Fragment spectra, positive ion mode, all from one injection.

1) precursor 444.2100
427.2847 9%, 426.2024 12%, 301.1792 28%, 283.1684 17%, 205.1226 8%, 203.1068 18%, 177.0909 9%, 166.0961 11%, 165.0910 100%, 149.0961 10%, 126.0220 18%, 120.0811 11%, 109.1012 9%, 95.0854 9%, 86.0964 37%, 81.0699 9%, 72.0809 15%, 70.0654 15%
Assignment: Mass differences fit H2O to 426.2024. Small ions: 120.0811 C8H10N+, 109.1012 C8H13+, 95.0854 C7H11+, 86.0964 C5H12N+, 81.0699 C6H9+, 72.0809 C4H10N+, 70.0654 C4H8N+. Often a marker: 86.0964 (leucine or isoleucine immonium), 70.0654 (proline immonium); isomers are possible. Formula candidates: C23H30N3O6+, score 0.10. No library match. Observed at 3.4 min.

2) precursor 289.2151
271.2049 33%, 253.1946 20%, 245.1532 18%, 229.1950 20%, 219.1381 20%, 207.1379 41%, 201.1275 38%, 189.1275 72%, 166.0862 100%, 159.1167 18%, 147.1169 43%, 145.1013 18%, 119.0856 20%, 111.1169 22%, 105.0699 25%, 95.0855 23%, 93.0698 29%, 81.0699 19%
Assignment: Ion formula probably C19H29O2+. This scan alone may not settle the call. Observed at 3.4 min.
Peaks:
  81.0699 C6H9+
  93.0698 C7H9+ (C12H20O2 lost)
  95.0855 C7H11+ (C12H18O2 lost)
  105.0699 C8H9+ (C11H20O2 lost)
  111.1169 C8H15+ (C11H14O2 lost)
  119.0856 C9H11+ (C10H18O2 lost)
  145.1013 C11H13+ (C8H16O2 lost)
  147.1169 C11H15+ (C8H14O2 lost)
  159.1167 C12H15+ (C7H14O2 lost)
  189.1275 C13H17O+ (C6H12O lost)
  201.1275 C14H17O+ (C5H12O lost)
  207.1379 C13H19O2+ (C6H10 lost)
  219.1381 C14H19O2+ (C5H10 lost)
  229.1950 C17H25+ (C2H4O2 lost)
  245.1532 C16H21O2+ (C3H8 lost)
  253.1946 C19H25+ (2 H2O lost)
  271.2049 C19H27O+ (H2O lost)
Ranked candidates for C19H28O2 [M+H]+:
  CC12CCC3C(CC=C4CC(O)CCC43C)C1CC=C2O, p=0.19
  CC12CCCC1C1CCC3CC(=O)C(=O)CC3(C)C1CC2, p=0.08
  Trestolone, CC1C=C2CC(=O)CCC2C2CCC3(C)C(O)CCC3C12, p=0.03
  something else, p=0.70

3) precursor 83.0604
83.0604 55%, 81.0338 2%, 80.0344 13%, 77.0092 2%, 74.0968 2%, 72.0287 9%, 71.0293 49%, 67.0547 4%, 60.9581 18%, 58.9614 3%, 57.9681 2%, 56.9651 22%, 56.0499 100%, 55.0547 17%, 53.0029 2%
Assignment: Composition C4H7N2+; not identified further. This scan alone may not settle the call. Observed at 3.4 min.

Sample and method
Organism or sample type: Mus musculus
Mass spectrometer: Q Exactive
Time: age 14 weeks
Treatment: intermittent hypoxia and hypercapnia
Health: obstructive sleep apnea model
Material: feces
Genotype: Ldlr knockout
Medium: high-fat diet
Method: RPLC positive mode Q Exactive
Title: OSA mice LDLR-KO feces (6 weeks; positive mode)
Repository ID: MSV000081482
